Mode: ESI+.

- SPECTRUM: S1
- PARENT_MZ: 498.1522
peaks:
471.122 (3)
445.104 (2)
411.130 (3)
403.093 (5)
351.067 (2)
337.107 (4)
331.073 (3)
317.087 (6)
313.059 (3)
281.140 (3)
281.106 (5)
277.074 (5)
275.080 (2)
268.075 (9)
263.094 (7)
259.063 (4)
251.129 (3)
251.092 (2)
237.027 (2)
227.094 (10)
219.022 (4)
209.082 (9) C11H13O4+
207.062 (2)
197.081 (5)
194.059 (5)
189.010 (3)
186.086 (11)
185.082 (100) C9H13O4+
173.046 (2)
170.057 (6)
167.071 (5) C9H11O3+
154.063 (7)
153.056 (20) C8H9O3+
133.050 (7) C5H9O4+
115.039 (3)
97.028 (3)
ID: Tentative composition C19H29N3NaO9S+. Another ion of the same compound would help confirm this. Confidence 0.80. RT 2.5 min.

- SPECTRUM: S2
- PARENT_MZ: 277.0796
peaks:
214.116 (5)
213.115 (22) C12H13N4+ (O2S lost)
205.046 (5)
204.044 (59)
187.035 (4)
186.035 (16) C6H8N3O2S+ (C6H5N lost)
185.080 (4)
177.006 (4)
170.062 (3)
169.053 (3)
157.018 (6)
156.012 (52) C6H6NO2S+
153.054 (4)
147.001 (3)
125.089 (4)
125.066 (3)
124.087 (100) C6H10N3+
123.079 (4)
122.070 (7) C6H8N3+
120.054 (5) C6H6N3+
110.061 (3)
108.044 (53) C6H6NO+
105.032 (3)
98.976 (3)
96.068 (3)
92.049 (30) C6H6N+
ID: Ion C12H13N4O2S+, likely [M+H]+ of C12H12N4O2S; structure open. Class: Benzene and substituted derivatives. Confidence 0.86. RT 2.6 min.

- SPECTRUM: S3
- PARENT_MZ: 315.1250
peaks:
150.065 (11)
149.061 (100) C9H9O2+
105.034 (34) C7H5O+
ID: [M+H]+ of C18H18O5; probably Diethylene glycol dibenzoate, O=C(OCCOCCOC(=O)c1ccccc1)c1ccccc1 or a near isomer. Confidence 0.89. RT 2.7 min.
Candidates for C18H18O5 [M+H]+, with the chance of each: Diethylene glycol dibenzoate, O=C(OCCOCCOC(=O)c1ccccc1)c1ccccc1, p=48% | not listed, p=52%

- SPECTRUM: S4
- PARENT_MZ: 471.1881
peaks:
471.185 (100) precursor
283.158 (6) C15H23O5+
261.110 (13) C13H18NaO4+
259.087 (6)
235.097 (9)
234.086 (28)
203.056 (5) C8H11O6+
201.041 (7) C8H9O6+
185.045 (8) C8H9O5+
181.052 (11)
ID: Ion C20H32NaO11+, likely [M+Na]+ of C20H32O11; structure open. This scan alone may not settle the call. Confidence 0.85. RT 2.8 min.
Candidates for C20H32O11 [M+Na]+, with the chance of each: COc1cc(OC(CO)COC2OC(CO)C(O)C(O)C2O)c(OC)cc1CCCO, p=23% | COc1cc(CCCO)cc(OC)c1OC(CO)COC1OC(CO)C(O)C(O)C1O (in silico), p=10% | not listed, p=67%

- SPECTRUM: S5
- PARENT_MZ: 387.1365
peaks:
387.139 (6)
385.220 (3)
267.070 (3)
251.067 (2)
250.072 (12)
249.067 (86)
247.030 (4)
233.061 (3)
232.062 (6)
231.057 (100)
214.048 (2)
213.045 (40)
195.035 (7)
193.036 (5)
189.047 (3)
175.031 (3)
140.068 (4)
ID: Likely metal adduct ion. Confidence 0.60. RT 3.0 min.

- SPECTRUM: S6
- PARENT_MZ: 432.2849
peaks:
415.261 (11)
371.225 (5) C16H35O9+ (piece *OCCOCCOCCOCCOCCOCCOCCOCCO)
249.067 (19)
231.055 (10)
177.113 (28) C8H17O4+ (piece *CCOCCOCCOCCO)
134.091 (11)
133.088 (100) C6H13O3+ (piece *CCOCCOCCO)
89.060 (51) C4H9O2+ (piece *CCOCCO)
ID: Likely Nonaethylene glycol, OCCOCCOCCOCCOCCOCCOCCOCCOCCO (C18H38O10, [M+NH4]+). Class: Organooxygen compounds. Confidence 0.85. RT 3.0 min.
Candidates for C18H38O10 [M+NH4]+, with the chance of each: Nonaethylene glycol, OCCOCCOCCOCCOCCOCCOCCOCCOCCO, p=85% | not listed, p=15%

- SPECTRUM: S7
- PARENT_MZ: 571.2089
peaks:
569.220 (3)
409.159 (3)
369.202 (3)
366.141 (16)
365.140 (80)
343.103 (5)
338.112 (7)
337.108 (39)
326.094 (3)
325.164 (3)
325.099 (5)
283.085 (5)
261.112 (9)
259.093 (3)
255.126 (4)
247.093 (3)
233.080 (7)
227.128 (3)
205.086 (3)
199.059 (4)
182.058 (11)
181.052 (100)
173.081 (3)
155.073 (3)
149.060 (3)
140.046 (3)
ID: Tentative composition C26H35O14+. This scan alone may not settle the call. Some main peaks are unassigned, so the spectrum may be mixed. RT 3.1 min.

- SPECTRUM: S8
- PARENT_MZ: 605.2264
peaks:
605.226 (100) precursor
603.213 (4)
575.216 (3) C27H36NaO12+ (CH2O lost)
445.188 (14)
366.140 (4)
365.140 (31)
338.113 (8)
337.164 (3)
337.106 (17) C18H18NaO5+
295.159 (3)
293.139 (7)
292.125 (14)
291.125 (63) C16H19O5+
289.149 (3)
267.161 (18) C15H23O4+
265.146 (3) C15H21O4+
265.109 (3) C14H17O5+
261.109 (3) C13H18NaO4+
250.118 (3)
249.115 (3) C14H17O4+
219.106 (4)
181.052 (3) C9H9O4+
ID: Ion C28H38NaO13+, likely [M+Na]+ of C28H38O13; structure open. This scan alone may not settle the call. Confidence 0.86. RT 3.2 min.

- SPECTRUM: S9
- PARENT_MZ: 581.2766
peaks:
417.160 (7) C22H25O8+
387.150 (3)
353.199 (2)
339.112 (3)
338.111 (24)
337.163 (3)
337.108 (100)
325.159 (2)
323.152 (6) C17H23O6+
322.135 (2)
295.152 (3)
283.149 (3)
281.136 (2)
271.130 (3)
268.166 (10)
267.159 (64)
266.147 (5)
265.144 (29)
265.108 (11)
233.082 (4)
205.092 (3)
181.051 (7) C9H9O4+
167.073 (14)
151.039 (2)
ID: Tentative composition C31H42NaO9+. This scan alone may not settle the call. Confidence 0.74. RT 3.2 min.

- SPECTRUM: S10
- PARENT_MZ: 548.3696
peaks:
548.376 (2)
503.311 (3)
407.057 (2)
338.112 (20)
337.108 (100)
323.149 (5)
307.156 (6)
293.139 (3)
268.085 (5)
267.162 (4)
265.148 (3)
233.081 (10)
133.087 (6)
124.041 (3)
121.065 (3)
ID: Tentative composition C24H54NO12+. This scan alone may not settle the call. Some main peaks are unassigned, so the spectrum may be mixed. RT 3.2 min.

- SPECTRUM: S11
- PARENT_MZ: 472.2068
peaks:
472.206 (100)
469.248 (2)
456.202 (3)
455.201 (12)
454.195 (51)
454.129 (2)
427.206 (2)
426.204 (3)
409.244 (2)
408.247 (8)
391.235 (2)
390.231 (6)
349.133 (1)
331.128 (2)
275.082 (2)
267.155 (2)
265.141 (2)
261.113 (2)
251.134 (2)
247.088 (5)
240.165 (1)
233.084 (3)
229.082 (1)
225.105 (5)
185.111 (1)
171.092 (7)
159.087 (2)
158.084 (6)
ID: Losses from the precursor: H2O to 454.195. Ranked ion formulas (unconfirmed): C25H31FN3O3S+ 0.20. RT 3.2 min.

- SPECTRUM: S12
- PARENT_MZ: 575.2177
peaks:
575.216 (100) precursor
560.192 (2)
477.152 (2)
417.154 (2)
417.117 (2)
387.147 (2)
366.146 (4)
365.139 (24)
338.113 (5)
337.106 (33) C18H18NaO5+
337.048 (2)
323.153 (2) C17H23O6+
307.155 (3)
265.146 (7) C15H21O4+
261.110 (9)
251.121 (2)
250.118 (2)
249.116 (9)
233.086 (6)
181.049 (3)
167.075 (5)
149.061 (2) C9H9O2+
ID: [M+Na]+ of C27H36O12; a weak lead is Lyoniside, COc1cc(C2c3c(cc(OC)c(O)c3OC)CC(CO)C2COC2OCC(O)C(O)C2O)cc(OC)c1O or something close to it. This scan alone may not settle the call. Confidence 0.67. RT 3.3 min.
Candidates for C27H36O12 [M+Na]+, with the chance of each: Lyoniside, COc1cc(C2c3c(cc(OC)c(O)c3OC)CC(CO)C2COC2OCC(O)C(O)C2O)cc(OC)c1O, p=21% | COc1cc(C2c3c(cc(OC)c(OC4OCC(O)C(O)C4O)c3OC)CC(CO)C2CO)cc(OC)c1O, p=4% | not listed, p=75%

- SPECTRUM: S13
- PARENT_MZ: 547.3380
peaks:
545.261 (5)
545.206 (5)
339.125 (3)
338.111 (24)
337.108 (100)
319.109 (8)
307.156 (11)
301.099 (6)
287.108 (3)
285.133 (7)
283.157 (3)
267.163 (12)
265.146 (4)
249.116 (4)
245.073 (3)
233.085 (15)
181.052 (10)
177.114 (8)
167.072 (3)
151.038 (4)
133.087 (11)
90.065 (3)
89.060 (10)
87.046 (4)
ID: Ion formula C24H51O13+; adduct and structure open. Some main peaks are unassigned, so the spectrum may be mixed. RT 3.3 min.

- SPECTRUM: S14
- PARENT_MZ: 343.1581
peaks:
341.196 (6)
299.097 (7)
285.084 (3)
267.163 (3)
237.028 (3)
211.145 (4)
199.064 (4)
182.055 (5)
181.052 (100) C9H9O4+
171.066 (6) C8H11O4+
164.081 (8)
163.078 (63)
155.068 (5)
153.057 (6)
151.074 (3)
140.047 (8)
123.050 (3)
106.038 (7)
105.034 (56) C7H5O+
ID: [M+H]+ of C20H22O5; probably Di(propylene glycol) dibenzoate, CC(COCC(C)OC(=O)c1ccccc1)OC(=O)c1ccccc1 or a near isomer. This scan alone may not settle the call. Confidence 0.77. RT 3.4 min.
Candidates for C20H22O5 [M+H]+, with the chance of each: Di(propylene glycol) dibenzoate, CC(COCC(C)OC(=O)c1ccccc1)OC(=O)c1ccccc1, p=33% | 3-(3-benzoyloxypropoxy)propyl benzoate, O=C(OCCCOCCCOC(=O)c1ccccc1)c1ccccc1, p=13% | 2-(2-benzoyloxypropoxy)propyl benzoate, CC(COC(=O)c1ccccc1)OCC(C)OC(=O)c1ccccc1, p=13% | 2-(1-benzoyloxypropan-2-yloxy)propyl benzoate, CC(COC(=O)c1ccccc1)OC(C)COC(=O)c1ccccc1, p=3% | not listed, p=38%

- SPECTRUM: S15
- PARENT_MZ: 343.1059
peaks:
341.192 (3)
325.092 (3)
299.100 (3)
281.087 (5)
199.063 (3)
182.056 (7)
181.052 (100) C9H9O4+
164.079 (5)
163.078 (47)
160.081 (3)
155.070 (4) C8H11O3+
153.057 (4)
149.025 (4)
140.049 (10)
137.060 (5) C8H9O2+
125.060 (3)
105.034 (61) C7H5O+
ID: [M+H-H2O]+ of C15H20O10; a weak lead is COc1cc(C(=O)OCC2OC(O)C(O)C(O)C2O)cc(OC)c1O or something close to it. Confidence 0.51. RT 3.4 min.
Candidates for C15H20O10 [M+H-H2O]+, with the chance of each: COc1cc(C(=O)OCC2OC(O)C(O)C(O)C2O)cc(OC)c1O, p=30% | Benzoic acid + 1O, 2MeO, O-Hex, COc1cc(C(=O)OC2OC(CO)C(O)C(O)C2O)cc(OC)c1O, p=8% | COc1cc(C(=O)OC2C(O)OC(CO)C(O)C2O)cc(OC)c1O, p=5% | COc1cc(C(=O)OC2C(O)C(O)OC(CO)C2O)cc(OC)c1O (in silico), p=4% | not listed, p=53%

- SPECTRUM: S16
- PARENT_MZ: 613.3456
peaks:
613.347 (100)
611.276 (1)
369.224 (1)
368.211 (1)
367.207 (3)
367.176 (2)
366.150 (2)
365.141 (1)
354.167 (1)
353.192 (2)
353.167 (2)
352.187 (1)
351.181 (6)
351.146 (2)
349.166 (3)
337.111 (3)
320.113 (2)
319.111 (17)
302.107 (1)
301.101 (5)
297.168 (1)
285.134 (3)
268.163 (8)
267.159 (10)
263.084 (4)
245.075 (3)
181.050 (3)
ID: Tentative composition C26H54NaO14+. Another ion of the same compound would help confirm this. RT 3.4 min.

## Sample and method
Species: Homo sapiens
MS platform: maXis
Preparation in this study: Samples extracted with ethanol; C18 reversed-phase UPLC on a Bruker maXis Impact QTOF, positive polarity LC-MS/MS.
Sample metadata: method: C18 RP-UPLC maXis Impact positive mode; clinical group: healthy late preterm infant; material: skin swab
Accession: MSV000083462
